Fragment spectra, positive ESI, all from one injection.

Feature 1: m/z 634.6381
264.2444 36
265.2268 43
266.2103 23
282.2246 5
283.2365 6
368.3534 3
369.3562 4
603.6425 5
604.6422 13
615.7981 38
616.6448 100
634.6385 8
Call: Ion formula probably C42H82NO2+. The selected precursor is its M+2 isotope peak. Retention 25.2 min.

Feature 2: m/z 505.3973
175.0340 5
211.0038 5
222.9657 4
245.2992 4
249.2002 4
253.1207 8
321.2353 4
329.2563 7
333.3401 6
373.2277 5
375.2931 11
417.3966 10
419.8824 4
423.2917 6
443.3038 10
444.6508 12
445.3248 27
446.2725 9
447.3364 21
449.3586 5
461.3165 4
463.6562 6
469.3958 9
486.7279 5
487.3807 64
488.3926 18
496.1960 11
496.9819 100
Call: Ion formula probably C30H53N2O4+. Retention 25.2 min.

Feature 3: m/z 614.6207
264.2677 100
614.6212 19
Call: Probably Cer 42:1;O2, C42H83NO3, as [M+H-2H2O]+. Retention 25.2 min.
Peak formulas, by exact mass: m/z 614.6212 precursor; m/z 264.2677 C18H34N+

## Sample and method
Mass spectrometer: LTQ Velos ETD
Run type: pooled QC
Method: LC-MS/MS lipidomics positive mode
Data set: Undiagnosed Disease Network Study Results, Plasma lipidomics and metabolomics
